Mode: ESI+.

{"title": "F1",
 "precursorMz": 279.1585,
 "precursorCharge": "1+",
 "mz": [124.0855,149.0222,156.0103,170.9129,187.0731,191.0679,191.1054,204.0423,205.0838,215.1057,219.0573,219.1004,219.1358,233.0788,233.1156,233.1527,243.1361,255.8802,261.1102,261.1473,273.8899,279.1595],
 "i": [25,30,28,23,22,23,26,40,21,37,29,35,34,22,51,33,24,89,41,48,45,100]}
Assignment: Composition C16H23O4+; not identified further. Observed at 14.4 min.

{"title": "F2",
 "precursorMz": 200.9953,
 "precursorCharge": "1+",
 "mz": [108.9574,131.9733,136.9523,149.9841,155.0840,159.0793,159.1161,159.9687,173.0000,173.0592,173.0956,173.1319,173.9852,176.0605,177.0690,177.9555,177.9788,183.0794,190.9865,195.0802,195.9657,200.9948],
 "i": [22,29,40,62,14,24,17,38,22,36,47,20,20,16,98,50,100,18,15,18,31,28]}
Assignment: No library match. Formula: undetermined. Mass differences fit CO to 173.0000. Observed at 14.6 min.

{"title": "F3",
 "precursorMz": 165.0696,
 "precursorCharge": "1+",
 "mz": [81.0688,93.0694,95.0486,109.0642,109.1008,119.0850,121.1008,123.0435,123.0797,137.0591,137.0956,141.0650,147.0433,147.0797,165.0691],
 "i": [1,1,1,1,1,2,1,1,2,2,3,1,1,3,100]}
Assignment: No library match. Formula: undetermined. Observed at 14.6 min.

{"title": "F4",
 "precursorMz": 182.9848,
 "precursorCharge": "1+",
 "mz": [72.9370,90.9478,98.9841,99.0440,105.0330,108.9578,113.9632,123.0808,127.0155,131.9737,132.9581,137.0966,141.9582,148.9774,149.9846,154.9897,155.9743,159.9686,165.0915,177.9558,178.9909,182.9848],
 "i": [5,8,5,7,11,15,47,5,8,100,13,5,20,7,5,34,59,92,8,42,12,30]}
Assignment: Likely inorganic or metal-containing ion. Observed at 14.6 min.

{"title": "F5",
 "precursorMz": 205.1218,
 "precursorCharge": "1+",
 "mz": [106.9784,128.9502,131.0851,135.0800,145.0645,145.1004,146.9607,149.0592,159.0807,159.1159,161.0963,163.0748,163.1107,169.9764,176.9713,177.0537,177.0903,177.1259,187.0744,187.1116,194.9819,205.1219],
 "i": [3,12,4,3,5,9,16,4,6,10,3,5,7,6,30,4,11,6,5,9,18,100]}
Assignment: Composition C13H17O2+; not identified further. Observed at 14.6 min.

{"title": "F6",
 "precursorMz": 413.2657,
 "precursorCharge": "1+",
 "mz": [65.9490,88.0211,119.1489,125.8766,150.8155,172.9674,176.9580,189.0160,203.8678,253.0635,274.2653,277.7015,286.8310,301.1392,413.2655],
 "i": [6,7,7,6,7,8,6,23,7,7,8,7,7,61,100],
 "ion": ["","","","","","","","C8H6NaO4+","","","C20H34+•","","","C16H22NaO4+","precursor"]}
Assignment: Tentatively Diisooctyl phthalate, CC(C)CCCCCOC(=O)c1ccccc1C(=O)OCCCCCC(C)C or a related isomer (C24H38O4, [M+Na]+). Observed at 14.9 min.
Structure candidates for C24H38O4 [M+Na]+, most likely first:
- Dioctyl Phthalate, CCCCCCCCOC(=O)c1ccccc1C(=O)OCCCCCCCC: 0.30
- Diisooctyl phthalate, CC(C)CCCCCOC(=O)c1ccccc1C(=O)OCCCCCC(C)C: 0.11
- CCCCCCC(C)OC(=O)c1ccccc1C(=O)OC(C)CCCCCC: 0.03
- none of these: 0.56

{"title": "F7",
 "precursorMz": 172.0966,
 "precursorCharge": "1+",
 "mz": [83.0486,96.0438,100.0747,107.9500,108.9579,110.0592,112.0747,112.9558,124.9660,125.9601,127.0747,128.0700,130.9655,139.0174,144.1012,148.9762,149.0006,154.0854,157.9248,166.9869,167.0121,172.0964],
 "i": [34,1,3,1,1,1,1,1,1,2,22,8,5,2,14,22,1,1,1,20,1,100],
 "ion": ["C5H7O+ (C3H7NO2 lost)","","C5H10NO+ (C3H4O2 lost)","","","","","","","","C7H11O2+ (CH3NO lost)","C6H10NO2+ (C2H4O lost)","","","C7H14NO2+ (CO lost)","","","C8H12NO2+ (H2O lost)","","","","precursor"]}
Assignment: Tentative composition C8H14NO3+. Observed at 14.9 min.
Structure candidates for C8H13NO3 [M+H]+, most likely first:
- 1,4-dioxa-8-azaspiro[4.5]decane-8-carbaldehyde, O=CN1CCC2(CC1)OCCO2: 0.30
- none of these: 0.70

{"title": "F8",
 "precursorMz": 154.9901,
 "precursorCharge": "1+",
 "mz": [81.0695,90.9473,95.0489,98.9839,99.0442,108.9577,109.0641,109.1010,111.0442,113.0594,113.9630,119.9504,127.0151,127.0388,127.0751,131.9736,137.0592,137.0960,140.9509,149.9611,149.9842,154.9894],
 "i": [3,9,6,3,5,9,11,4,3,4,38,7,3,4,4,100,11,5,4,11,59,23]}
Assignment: Likely inorganic or metal-containing ion. Observed at 14.9 min.

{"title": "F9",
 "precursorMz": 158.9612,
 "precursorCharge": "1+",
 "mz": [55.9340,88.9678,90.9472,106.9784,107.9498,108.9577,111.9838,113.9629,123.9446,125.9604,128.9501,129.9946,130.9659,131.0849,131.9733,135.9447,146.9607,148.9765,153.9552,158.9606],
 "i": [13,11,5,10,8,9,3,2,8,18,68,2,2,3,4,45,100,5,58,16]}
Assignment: Likely inorganic or metal-containing ion. Observed at 15.0 min.

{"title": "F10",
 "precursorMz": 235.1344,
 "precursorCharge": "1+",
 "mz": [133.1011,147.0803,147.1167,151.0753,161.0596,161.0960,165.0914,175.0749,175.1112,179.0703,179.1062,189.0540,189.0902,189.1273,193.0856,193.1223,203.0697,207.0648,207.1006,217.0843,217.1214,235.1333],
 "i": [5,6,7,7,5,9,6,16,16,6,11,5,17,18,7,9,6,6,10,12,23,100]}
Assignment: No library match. Formula: undetermined. Mass differences fit C2H2O to 193.1223, CH2O2 to 189.1273, C4H8 to 179.0703. Low-mass fragments fit 151.0753 C9H11O2+, 147.1167 C11H15+, 133.1011 C10H13+. Observed at 15.0 min.

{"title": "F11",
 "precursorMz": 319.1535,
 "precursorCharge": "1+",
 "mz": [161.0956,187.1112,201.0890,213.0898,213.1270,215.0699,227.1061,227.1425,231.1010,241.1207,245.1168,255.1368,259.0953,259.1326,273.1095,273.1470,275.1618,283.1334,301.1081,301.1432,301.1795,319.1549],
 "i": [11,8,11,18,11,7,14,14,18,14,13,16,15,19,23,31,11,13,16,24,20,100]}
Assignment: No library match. Formula: undetermined. Mass differences fit H2O to 301.1432, CH2O2 to 273.1470, C2H4O2 to 259.1326, CH2O2 + H2O to 255.1368. Observed at 15.1 min.

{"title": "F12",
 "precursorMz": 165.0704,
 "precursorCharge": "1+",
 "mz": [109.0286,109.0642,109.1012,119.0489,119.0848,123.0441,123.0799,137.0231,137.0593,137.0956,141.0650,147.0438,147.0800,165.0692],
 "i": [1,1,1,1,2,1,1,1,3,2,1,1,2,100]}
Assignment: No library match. Formula: undetermined. Observed at 15.6 min.

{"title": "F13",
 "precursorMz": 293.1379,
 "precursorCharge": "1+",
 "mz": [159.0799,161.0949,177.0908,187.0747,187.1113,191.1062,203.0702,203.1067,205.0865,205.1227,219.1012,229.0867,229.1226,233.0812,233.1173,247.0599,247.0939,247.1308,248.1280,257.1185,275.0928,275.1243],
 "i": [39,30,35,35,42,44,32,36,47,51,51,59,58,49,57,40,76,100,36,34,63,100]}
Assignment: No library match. Formula: undetermined. Mass differences fit CH2O2 to 247.1308, C2H4O2 to 233.1173, C5H8O4 to 161.0949. Observed at 15.7 min.

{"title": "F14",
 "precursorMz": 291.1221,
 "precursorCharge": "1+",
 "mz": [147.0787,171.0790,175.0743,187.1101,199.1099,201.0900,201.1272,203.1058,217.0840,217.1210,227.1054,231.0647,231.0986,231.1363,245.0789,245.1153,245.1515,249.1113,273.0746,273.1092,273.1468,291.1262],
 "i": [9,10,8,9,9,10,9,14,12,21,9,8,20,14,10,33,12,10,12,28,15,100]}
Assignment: Likely calcium adduct ion: CaC13H24O3Na+. Observed at 15.7 min.

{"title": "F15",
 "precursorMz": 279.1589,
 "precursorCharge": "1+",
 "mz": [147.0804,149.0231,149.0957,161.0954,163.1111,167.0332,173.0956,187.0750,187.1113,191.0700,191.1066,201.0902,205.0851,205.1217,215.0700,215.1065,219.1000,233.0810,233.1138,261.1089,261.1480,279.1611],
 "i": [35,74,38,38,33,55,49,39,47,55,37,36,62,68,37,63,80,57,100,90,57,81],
 "ion": ["C10H11O+","C8H5O3+","C10H13O+","C11H13O+","C11H15O+","C8H7O4+","C12H13O+","","C13H15O+ (C3H8O3 lost)","C11H11O3+ (C5H12O lost)","C12H15O2+ (C4H8O2 lost)","C13H13O2+ (C3H10O2 lost)","C12H13O3+ (C4H10O lost)","C13H17O2+ (C3H6O2 lost)","","C14H15O2+ (C2H8O2 lost)","C13H15O3+ (C3H8O lost)","","","","C16H21O3+ (H2O lost)","precursor"]}
Assignment: Likely formula C16H22O4 ([M+H]+, ion C16H23O4+). Observed at 15.7 min.
Structure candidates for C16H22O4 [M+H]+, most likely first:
- Dibutyl phthalate, CCCCOC(=O)c1ccccc1C(=O)OCCCC: 0.15
- Dibutyl terephthalate, CCCCOC(=O)c1ccc(C(=O)OCCCC)cc1: 0.04
- none of these: 0.81

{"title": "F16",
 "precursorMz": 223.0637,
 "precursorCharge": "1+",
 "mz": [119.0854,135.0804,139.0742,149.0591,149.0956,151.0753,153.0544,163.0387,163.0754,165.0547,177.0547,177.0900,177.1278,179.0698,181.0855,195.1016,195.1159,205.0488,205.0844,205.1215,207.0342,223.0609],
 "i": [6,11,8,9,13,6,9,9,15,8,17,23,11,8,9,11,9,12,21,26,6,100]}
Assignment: Likely calcium adduct ion: CaC10H15O3+. Observed at 15.9 min.

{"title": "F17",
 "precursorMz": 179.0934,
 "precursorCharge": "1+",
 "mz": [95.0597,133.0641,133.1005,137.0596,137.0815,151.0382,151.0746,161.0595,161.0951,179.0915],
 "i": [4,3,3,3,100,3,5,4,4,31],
 "ion": ["C5H7N2+ (C3H4N2O lost)","","","","C6H9N4+ (C2H2O lost)","","","","","precursor"]}
Assignment: Tentative composition C8H11N4O+. Observed at 15.9 min.

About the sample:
Source given for the study: environmental samples
Mass spectrometer: LTQ Orbitrap Elite
Setting: coastal pier, diel sampling
Method: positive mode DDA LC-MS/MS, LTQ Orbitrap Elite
Material: seawater dissolved organic matter
Extract: PPL solid-phase extraction
Study: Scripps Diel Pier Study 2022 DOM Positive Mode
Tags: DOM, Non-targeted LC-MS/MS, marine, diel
